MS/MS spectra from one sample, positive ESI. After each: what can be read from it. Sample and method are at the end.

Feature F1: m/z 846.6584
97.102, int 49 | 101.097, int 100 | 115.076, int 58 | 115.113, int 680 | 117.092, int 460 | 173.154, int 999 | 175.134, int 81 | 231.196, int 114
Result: Ion C43H92NO14+, likely [M+NH4]+ of C43H88O14; structure open. Likely class: Organooxygen compounds. Confidence 0.84. Retention time: 8.1 min.
Annotated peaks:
m/z 97.102 C7H13+
m/z 101.097 C6H13O+
m/z 115.076 C6H11O2+
m/z 115.113 C7H15O+
m/z 117.092 C6H13O2+
m/z 173.154 C10H21O2+
m/z 175.134 C9H19O3+
m/z 231.196 C13H27O3+
Ranked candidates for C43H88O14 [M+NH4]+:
CCCCOCC(C)OCC(C)OCC(C)OCC(C)OCC(C)OCC(C)OCC(C)OCC(C)OCC(C)OCC(C)OCC(C)OCC(C)OCC(C)O (in silico), p=0.17
CCCCOC(C)COC(C)COC(C)COC(C)COC(C)COC(C)COC(C)COC(C)COC(C)COC(C)COC(C)COC(C)COC(C)CO, p=0.09
something else, p=0.74

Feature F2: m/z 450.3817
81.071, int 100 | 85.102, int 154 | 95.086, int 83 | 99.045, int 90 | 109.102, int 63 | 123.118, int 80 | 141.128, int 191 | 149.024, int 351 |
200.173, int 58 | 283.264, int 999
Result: Low-mass fragments fit 141.128 C9H17O+, 123.118 C9H15+, 109.102 C8H13+, 99.045 C5H7O2+, 95.086 C7H11+, 85.102 C6H13+, 81.071 C6H9+. No confident formula. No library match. Retention time: 8.1 min.

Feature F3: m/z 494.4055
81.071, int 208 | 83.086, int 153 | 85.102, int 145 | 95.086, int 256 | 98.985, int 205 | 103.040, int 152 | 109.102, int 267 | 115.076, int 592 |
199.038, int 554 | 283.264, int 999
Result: Low-mass fragments fit 115.076 C6H11O2+, 109.102 C8H13+, 103.040 C4H7O3+, 95.086 C7H11+, 85.102 C6H13+, 83.086 C6H11+, 81.071 C6H9+. No confident formula. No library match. Retention time: 8.1 min.

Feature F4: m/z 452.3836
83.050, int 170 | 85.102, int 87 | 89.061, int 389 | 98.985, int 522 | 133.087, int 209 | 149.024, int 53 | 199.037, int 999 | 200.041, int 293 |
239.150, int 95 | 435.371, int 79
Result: Low-mass fragments fit 133.087 C6H13O3+, 89.061 C4H9O2+, 85.102 C6H13+, 83.050 C5H7O+. Possible markers: 133.087 (polyethylene glycol unit), 89.061 (polyethylene glycol unit). No confident formula. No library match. Retention time: 8.1 min.

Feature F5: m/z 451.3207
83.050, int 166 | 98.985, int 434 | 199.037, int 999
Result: Low-mass fragments fit 83.050 C5H7O+. Formula candidates: C23H48O6P+ 0.47. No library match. Retention time: 8.1 min.

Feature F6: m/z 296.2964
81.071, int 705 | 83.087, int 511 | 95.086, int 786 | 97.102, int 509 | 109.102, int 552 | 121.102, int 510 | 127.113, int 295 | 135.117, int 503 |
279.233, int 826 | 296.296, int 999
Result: Low-mass fragments fit 127.113 C8H15O+, 109.102 C8H13+, 97.102 C7H13+, 95.086 C7H11+, 83.087 C6H11+, 81.071 C6H9+. No confident formula. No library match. Retention time: 8.1 min.

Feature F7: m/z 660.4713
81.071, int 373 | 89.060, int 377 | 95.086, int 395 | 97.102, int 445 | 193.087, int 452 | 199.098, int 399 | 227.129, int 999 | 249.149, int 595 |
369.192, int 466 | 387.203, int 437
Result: Ion formula probably C35H66NO10+. Retention time: 8.1 min.
Annotated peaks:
m/z 81.071 C6H9+
m/z 95.086 C7H11+
m/z 97.102 C7H13+
m/z 193.087 C11H13O3+
m/z 199.098 C10H15O4+
m/z 227.129 C12H19O4+
m/z 249.149 C15H21O3+
m/z 387.203 C19H31O8+

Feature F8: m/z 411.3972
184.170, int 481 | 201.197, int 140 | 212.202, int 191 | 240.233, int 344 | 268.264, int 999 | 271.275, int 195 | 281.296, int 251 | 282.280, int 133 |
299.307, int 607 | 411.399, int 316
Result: Formula candidates: C25H51N2O2+ 0.35. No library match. Retention time: 8.1 min.

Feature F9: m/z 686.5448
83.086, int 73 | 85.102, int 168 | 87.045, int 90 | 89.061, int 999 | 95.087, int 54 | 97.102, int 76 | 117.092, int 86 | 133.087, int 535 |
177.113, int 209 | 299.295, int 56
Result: Tentatively CCCCCCCCCCCCCCCOCCOCCOCCOCCOCCOCCOCCOCCOCCOCCO or a related isomer (C35H72O11, [M+NH4]+). Confidence 0.62. Retention time: 8.1 min.
Annotated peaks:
m/z 83.086 C6H11+
m/z 85.102 C6H13+
m/z 87.045 C4H7O2+
m/z 89.061 C4H9O2+
m/z 95.087 C7H11+
m/z 97.102 C7H13+
m/z 117.092 C6H13O2+
m/z 133.087 C6H13O3+
m/z 177.113 C8H17O4+
m/z 299.295 C19H39O2+
Ranked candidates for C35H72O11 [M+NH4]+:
CCCCCCCCCCCCCCCOCCOCCOCCOCCOCCOCCOCCOCCOCCOCCO, p=0.62
something else, p=0.38

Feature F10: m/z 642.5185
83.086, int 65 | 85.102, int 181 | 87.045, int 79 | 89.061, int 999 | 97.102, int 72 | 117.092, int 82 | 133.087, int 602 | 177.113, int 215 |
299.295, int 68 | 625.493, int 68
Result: Tentatively CCCCCCCCCCCCCCCOCCOCCOCCOCCOCCOCCOCCOCCOCCO or a related isomer (C33H68O10, [M+NH4]+). Confidence 0.51. Retention time: 8.2 min.
Annotated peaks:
m/z 83.086 C6H11+
m/z 85.102 C6H13+
m/z 87.045 C4H7O2+
m/z 89.061 C4H9O2+
m/z 97.102 C7H13+
m/z 117.092 C6H13O2+
m/z 133.087 C6H13O3+
m/z 177.113 C8H17O4+
m/z 299.295 C19H39O2+
m/z 625.493 C33H69O10+
Ranked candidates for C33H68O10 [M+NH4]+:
CCCCCCCCCCCCCCCOCCOCCOCCOCCOCCOCCOCCOCCOCCO, p=0.51
something else, p=0.49

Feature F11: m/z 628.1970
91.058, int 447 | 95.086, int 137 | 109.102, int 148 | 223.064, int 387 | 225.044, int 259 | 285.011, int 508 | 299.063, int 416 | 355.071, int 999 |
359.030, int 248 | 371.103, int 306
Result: Likely siloxane background ion. Confidence 0.95. Retention time: 8.2 min.

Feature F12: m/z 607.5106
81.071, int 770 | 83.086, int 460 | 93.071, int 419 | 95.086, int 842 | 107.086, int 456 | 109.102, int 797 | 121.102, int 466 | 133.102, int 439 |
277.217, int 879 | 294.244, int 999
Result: Low-mass fragments fit 133.102 C10H13+, 121.102 C9H13+, 109.102 C8H13+, 107.086 C8H11+, 95.086 C7H11+, 93.071 C7H9+, 83.086 C6H11+, 81.071 C6H9+. Formula candidates: C33H71N2O5S+ 0.10. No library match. Retention time: 8.2 min.

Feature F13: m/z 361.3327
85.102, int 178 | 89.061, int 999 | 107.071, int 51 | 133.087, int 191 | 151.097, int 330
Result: [M+H]+ of C21H44O4; probably 2-[2-(2-pentadecoxyethoxy)ethoxy]ethanol, CCCCCCCCCCCCCCCOCCOCCOCCO or a near isomer. Confidence 0.74. Retention time: 8.2 min.
Annotated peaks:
m/z 85.102 C6H13+
m/z 107.071 C4H11O3+
m/z 151.097 C6H15O4+
Ranked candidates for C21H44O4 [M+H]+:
2-[2-(2-pentadecoxyethoxy)ethoxy]ethanol, CCCCCCCCCCCCCCCOCCOCCOCCO, p=0.74
something else, p=0.26

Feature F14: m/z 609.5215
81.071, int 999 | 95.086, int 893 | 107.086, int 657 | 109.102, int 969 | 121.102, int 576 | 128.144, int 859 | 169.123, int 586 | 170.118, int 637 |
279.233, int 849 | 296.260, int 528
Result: Ion formula probably C36H69N2O5+. This ion alone may not settle the call. Confidence 0.86. Retention time: 8.2 min.
Annotated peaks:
m/z 81.071 C6H9+
m/z 95.086 C7H11+
m/z 107.086 C8H11+
m/z 109.102 C8H13+
m/z 121.102 C9H13+
m/z 128.144 C8H18N+
m/z 169.123 C10H17O2+
m/z 170.118 C9H16NO2+
m/z 279.233 C18H31O2+
m/z 296.260 C18H34NO2+

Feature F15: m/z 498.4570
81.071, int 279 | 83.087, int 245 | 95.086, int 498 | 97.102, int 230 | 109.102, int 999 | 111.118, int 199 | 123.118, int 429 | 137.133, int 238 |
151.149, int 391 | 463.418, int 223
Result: Low-mass fragments fit 151.149 C11H19+, 137.133 C10H17+, 123.118 C9H15+, 111.118 C8H15+, 109.102 C8H13+, 97.102 C7H13+, 95.086 C7H11+, 83.087 C6H11+, 81.071 C6H9+. No confident formula. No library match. Retention time: 8.3 min.

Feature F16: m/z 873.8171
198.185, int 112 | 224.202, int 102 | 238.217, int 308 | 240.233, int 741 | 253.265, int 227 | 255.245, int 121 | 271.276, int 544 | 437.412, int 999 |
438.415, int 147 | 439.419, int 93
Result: Possibly a dimer of the ion at 437.412. No confident formula. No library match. Retention time: 8.3 min.

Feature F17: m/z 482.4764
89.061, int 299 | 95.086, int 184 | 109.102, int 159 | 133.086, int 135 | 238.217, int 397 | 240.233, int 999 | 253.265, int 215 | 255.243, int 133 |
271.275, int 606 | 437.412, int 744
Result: Low-mass fragments fit 133.086 C6H13O3+, 109.102 C8H13+, 95.086 C7H11+, 89.061 C4H9O2+. Possible markers: 89.061 (polyethylene glycol unit). No confident formula. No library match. Retention time: 8.3 min.

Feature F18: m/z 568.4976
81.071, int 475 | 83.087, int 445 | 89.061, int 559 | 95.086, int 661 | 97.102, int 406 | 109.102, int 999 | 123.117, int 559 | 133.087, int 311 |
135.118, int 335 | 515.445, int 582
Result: Ion C34H66NO5+, likely [M+NH4]+ of C34H62O5; structure open. Confidence 0.88. Retention time: 8.3 min.
Annotated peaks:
m/z 81.071 C6H9+
m/z 83.087 C6H11+
m/z 95.086 C7H11+
m/z 97.102 C7H13+
m/z 109.102 C8H13+
m/z 123.117 C9H15+
m/z 135.118 C10H15+

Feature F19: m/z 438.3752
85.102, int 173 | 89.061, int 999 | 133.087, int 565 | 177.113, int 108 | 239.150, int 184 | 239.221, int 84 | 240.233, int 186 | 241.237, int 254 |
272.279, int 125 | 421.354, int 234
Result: Low-mass fragments fit 133.087 C6H13O3+, 89.061 C4H9O2+, 85.102 C6H13+. Possible markers: 133.087 (polyethylene glycol unit), 89.061 (polyethylene glycol unit). No confident formula. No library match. Retention time: 8.3 min.

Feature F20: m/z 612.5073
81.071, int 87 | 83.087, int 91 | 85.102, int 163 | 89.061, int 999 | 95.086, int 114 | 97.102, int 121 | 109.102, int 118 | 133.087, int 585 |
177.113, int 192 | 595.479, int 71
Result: Tentatively CCCCCCCCCCCCCCCCOCCOCCOCCOCCOCCOCCOCCOCCO or a related isomer (C32H66O9, [M+NH4]+). Confidence 0.52. Retention time: 8.4 min.
Annotated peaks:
m/z 81.071 C6H9+
m/z 83.087 C6H11+
m/z 85.102 C6H13+
m/z 95.086 C7H11+
m/z 97.102 C7H13+
m/z 109.102 C8H13+
Ranked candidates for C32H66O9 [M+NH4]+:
CCCCCCCCCCCCCCCCOCCOCCOCCOCCOCCOCCOCCOCCO, p=0.52
something else, p=0.48

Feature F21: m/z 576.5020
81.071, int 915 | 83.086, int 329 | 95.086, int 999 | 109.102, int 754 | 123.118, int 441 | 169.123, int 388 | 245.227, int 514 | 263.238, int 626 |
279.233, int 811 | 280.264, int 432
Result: Ion formula probably C36H66NO4+. Confidence 0.56. Retention time: 8.4 min.
Annotated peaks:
m/z 81.071 C6H9+
m/z 83.086 C6H11+
m/z 95.086 C7H11+
m/z 109.102 C8H13+
m/z 123.118 C9H15+
m/z 169.123 C10H17O2+
m/z 245.227 C18H29+
m/z 263.238 C18H31O+
m/z 279.233 C18H31O2+
m/z 280.264 C18H34NO+

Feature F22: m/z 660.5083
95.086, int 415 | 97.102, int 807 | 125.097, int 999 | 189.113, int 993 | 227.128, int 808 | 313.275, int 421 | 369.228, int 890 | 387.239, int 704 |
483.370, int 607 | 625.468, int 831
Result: Ion formula probably C36H70NO9+. Retention time: 8.4 min.
Annotated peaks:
m/z 95.086 C7H11+
m/z 97.102 C7H13+
m/z 125.097 C8H13O+
m/z 189.113 C9H17O4+
m/z 227.128 C12H19O4+
m/z 313.275 C19H37O3+
m/z 387.239 C20H35O7+
m/z 483.370 C28H51O6+
m/z 625.468 C36H65O8+

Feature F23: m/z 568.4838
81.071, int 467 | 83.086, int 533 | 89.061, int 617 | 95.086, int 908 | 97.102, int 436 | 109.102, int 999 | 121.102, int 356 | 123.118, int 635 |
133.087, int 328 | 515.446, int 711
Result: Low-mass fragments fit 133.087 C6H13O3+, 123.118 C9H15+, 121.102 C9H13+, 109.102 C8H13+, 97.102 C7H13+, 95.086 C7H11+, 89.061 C4H9O2+, 83.086 C6H11+, 81.071 C6H9+. Possible markers: 133.087 (polyethylene glycol unit), 89.061 (polyethylene glycol unit). No confident formula. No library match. Retention time: 8.4 min.

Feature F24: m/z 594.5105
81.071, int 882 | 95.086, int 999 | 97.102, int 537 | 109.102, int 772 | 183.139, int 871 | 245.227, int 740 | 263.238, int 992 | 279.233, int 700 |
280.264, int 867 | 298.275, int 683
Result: Ion formula probably C36H68NO5+. Confidence 0.78. Retention time: 8.4 min.
Annotated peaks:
m/z 81.071 C6H9+
m/z 95.086 C7H11+
m/z 97.102 C7H13+
m/z 109.102 C8H13+
m/z 183.139 C11H19O2+
m/z 245.227 C18H29+
m/z 263.238 C18H31O+
m/z 279.233 C18H31O2+
m/z 280.264 C18H34NO+
m/z 298.275 C18H36NO2+

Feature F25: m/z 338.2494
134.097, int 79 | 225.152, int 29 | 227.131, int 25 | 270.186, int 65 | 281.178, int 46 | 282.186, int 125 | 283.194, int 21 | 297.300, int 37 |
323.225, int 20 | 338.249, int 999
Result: Ion C23H32NO+, likely [M+H]+ of C23H31NO; structure open. Confidence 0.84. Retention time: 8.4 min.
Annotated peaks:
m/z 134.097 C9H12N+
m/z 225.152 C16H19N+•
m/z 227.131 C15H17NO+•
m/z 270.186 C18H24NO+
m/z 281.178 C19H23NO+•
m/z 282.186 C19H24NO+
m/z 283.194 C19H25NO+•
m/z 323.225 C22H29NO+•
m/z 338.249 C23H32NO+ precursor
Ranked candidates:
CC1=CC(=CC=C2C=C(C(C)(C)C)C(=O)C(C(C)(C)C)=C2)C=CN1C as [M+H]+, p=0.07
C[N+](C)=C1C=CC(=CC=C2C=C(C(C)(C)C)OC(C(C)(C)C)=C2)C=C1 as [M]+, p=0.05
CN(C)c1ccc(C=C2C=C(C(C)(C)C)C(=O)C(C(C)(C)C)=C2)cc1 as [M+H]+, p=0.05
something else, p=0.83

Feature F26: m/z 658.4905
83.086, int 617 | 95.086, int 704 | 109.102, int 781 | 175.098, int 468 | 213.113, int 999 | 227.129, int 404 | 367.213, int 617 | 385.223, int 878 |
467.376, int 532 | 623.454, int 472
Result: Ion formula probably C36H68NO9+. Retention time: 8.4 min.
Annotated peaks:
m/z 83.086 C6H11+
m/z 95.086 C7H11+
m/z 109.102 C8H13+
m/z 175.098 C8H15O4+
m/z 213.113 C11H17O4+
m/z 227.129 C12H19O4+
m/z 385.223 C20H33O7+
m/z 467.376 C28H51O5+
m/z 623.454 C36H63O8+

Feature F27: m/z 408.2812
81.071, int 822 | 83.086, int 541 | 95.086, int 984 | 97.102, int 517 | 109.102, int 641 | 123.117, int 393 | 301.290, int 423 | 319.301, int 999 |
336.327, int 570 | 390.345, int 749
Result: Low-mass fragments fit 123.117 C9H15+, 109.102 C8H13+, 97.102 C7H13+, 95.086 C7H11+, 83.086 C6H11+, 81.071 C6H9+. No confident formula. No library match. Retention time: 8.4 min.

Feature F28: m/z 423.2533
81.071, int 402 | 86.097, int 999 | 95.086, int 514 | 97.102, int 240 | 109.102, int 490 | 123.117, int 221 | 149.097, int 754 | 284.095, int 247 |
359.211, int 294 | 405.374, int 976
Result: Low-mass fragments fit 149.097 C10H13O+, 123.117 C9H15+, 109.102 C8H13+, 97.102 C7H13+, 95.086 C7H11+, 86.097 C5H12N+, 81.071 C6H9+. Possible markers: 86.097 (leucine or isoleucine immonium). No confident formula. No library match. Retention time: 8.4 min.

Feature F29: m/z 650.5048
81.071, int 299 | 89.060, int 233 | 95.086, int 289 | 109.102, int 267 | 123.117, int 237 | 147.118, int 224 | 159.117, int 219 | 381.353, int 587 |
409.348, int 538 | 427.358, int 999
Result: Low-mass fragments fit 159.117 C12H15+, 147.118 C11H15+, 123.117 C9H15+, 109.102 C8H13+, 95.086 C7H11+, 89.060 C4H9O2+, 81.071 C6H9+. Possible markers: 89.060 (polyethylene glycol unit). No confident formula. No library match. Retention time: 8.5 min.

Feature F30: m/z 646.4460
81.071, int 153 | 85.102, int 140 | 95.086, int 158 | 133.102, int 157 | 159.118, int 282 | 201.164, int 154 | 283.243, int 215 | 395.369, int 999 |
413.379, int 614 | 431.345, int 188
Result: Formula candidates: C34H65NO8P+ 0.71. The first would be C34H64NO8P as [M+H]+. Assuming C34H65NO8P+: assigned ions: 413.379 C29H49O+, 283.243 C21H31+, 201.164 C15H21+, 159.118 C12H15+, 133.102 C10H13+, 95.086 C7H11+, 85.102 C6H13+, 81.071 C6H9+. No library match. Retention time: 8.5 min.

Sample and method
Organisms in the study include: Epicoccum, Bacillus
MS platform: Q Exactive
Preparation in this study: Crude extracts of 1 L cultures grown for 1 week; analysed on a Q Exactive mass spectrometer.
Material: crude extract of culture
Time: 1 week
Dataset: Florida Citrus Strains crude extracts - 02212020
Keywords: citrus
